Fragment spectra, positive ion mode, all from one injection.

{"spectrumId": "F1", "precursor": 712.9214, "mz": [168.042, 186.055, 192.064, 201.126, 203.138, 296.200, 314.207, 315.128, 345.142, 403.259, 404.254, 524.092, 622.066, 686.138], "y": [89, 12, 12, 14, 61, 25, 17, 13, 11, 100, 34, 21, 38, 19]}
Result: No confident formula. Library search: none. Retention time: 2.8 min.

{"spectrumId": "F2", "precursor": 206.0445, "mz": [104.048, 105.034, 107.050, 115.054, 117.038, 118.067, 120.047, 132.044, 133.050, 144.043, 146.059, 148.039, 160.041, 178.051], "y": [20, 16, 11, 14, 6, 24, 9, 100, 9, 16, 14, 31, 7, 9], "ann": ["C7H6N+", "C7H5O+", "", "C9H7+", "", "", "", "C8H6NO+", "", "", "", "C8H6NO2+", "", ""]}
Result: Best ion formula, uncertain: C10H8NO4+. The call may need more than this one scan. Retention time: 2.6 min.
Possible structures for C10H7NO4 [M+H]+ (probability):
- 47% xanthurenic acid, O=C(O)c1cc(O)c2cccc(O)c2n1
- 53% not listed

{"spectrumId": "F3", "precursor": 248.1137, "mz": [149.047, 160.052, 186.076, 187.084, 189.101, 202.072, 203.079, 214.072, 215.080, 216.085, 217.095, 218.105, 230.103, 248.111], "y": [5, 5, 8, 5, 11, 100, 15, 48, 52, 29, 21, 5, 20, 11], "ann": ["", "", "C9H8N5+", "", "", "C9H8N5O+", "C9H9N5O+•", "C10H8N5O+", "C10H9N5O+•", "", "C10H11N5O+•", "", "C11H12N5O+", "C11H14N5O2+ (precursor)"]}
Result: Best ion formula, uncertain: C11H14N5O2+. Retention time: 2.5 min.
Possible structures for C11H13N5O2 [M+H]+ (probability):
- 15% CC(CO)c1cn2c3nc[nH]c3c(=O)n(C)c2n1 (in silico)
- 85% not listed

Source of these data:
Organism or sample type: Mus musculus
Acquired on: maXis
Preparation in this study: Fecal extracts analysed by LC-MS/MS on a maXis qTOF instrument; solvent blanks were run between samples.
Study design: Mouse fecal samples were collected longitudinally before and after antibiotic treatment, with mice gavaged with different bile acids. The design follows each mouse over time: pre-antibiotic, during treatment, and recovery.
Method: maXis qTOF, LC-MS/MS
Treatment: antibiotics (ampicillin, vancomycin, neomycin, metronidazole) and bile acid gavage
Time: before antibiotics
Material: feces
Title: Antibiotic Mice Gavage Fecal Longitudinal Study
Tags: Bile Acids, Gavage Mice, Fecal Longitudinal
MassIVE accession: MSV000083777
